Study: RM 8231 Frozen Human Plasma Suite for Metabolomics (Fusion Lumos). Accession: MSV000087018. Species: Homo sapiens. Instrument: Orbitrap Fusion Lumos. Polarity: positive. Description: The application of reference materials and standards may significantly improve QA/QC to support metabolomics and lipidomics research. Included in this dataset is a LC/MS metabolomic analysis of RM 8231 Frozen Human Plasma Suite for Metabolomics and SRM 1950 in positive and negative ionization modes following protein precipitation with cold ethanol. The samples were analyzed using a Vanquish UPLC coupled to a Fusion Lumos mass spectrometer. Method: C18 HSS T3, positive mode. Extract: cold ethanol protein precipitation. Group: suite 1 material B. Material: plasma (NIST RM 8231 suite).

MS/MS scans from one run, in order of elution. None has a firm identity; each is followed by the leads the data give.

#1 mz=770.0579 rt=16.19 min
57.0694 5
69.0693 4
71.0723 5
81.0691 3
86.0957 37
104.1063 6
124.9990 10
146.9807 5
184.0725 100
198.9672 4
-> Low-mass fragments fit 104.1063 C5H14NO+, 86.0957 C5H12N+.

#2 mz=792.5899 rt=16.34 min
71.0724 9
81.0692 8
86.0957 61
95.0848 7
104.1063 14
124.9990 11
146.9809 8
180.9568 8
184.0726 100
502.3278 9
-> Likely the lipid PC O-38:6 (C46H82NO7P, [M+H]+). Estimated probability 0.85.
Fragment ions: 184.0726 C5H15NO4P+; 124.9990 C2H6O4P+; 104.1063 C5H14NO+; 95.0848 C7H11+; 86.0957 C5H12N+; 81.0692 C6H9+

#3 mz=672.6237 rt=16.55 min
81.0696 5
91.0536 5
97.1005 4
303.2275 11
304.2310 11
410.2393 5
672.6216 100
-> A weak lead: Cer 42:1;O2, C42H83NO3, [M+Na]+. This ion alone may not settle the call. Estimated probability 0.69.
Fragment ions: 672.6216 C42H83NNaO3+ precursor; 303.2275 C18H32NaO2+; 97.1005 C7H13+; 91.0536 C7H7+; 81.0696 C6H9+
